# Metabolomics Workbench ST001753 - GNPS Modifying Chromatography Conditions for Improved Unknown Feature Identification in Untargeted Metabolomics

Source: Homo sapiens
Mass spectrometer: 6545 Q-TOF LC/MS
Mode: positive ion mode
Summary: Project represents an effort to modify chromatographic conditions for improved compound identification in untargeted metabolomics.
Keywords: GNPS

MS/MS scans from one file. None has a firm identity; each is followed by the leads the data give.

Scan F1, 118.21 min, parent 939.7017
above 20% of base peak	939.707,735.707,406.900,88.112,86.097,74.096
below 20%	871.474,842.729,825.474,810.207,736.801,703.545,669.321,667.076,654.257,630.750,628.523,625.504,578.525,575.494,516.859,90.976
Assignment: Small ions: 88.112 C5H14N+, 86.097 C5H12N+, 74.096 C4H12N+. Often a marker: 86.097 (leucine or isoleucine immonium); isomers are possible.

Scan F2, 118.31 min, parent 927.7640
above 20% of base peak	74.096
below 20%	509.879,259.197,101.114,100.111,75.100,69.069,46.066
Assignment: Small ions: 100.111 C6H14N+, 74.096 C4H12N+.

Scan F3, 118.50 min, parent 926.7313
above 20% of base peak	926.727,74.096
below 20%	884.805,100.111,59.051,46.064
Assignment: Small ions: 100.111 C6H14N+, 74.096 C4H12N+.
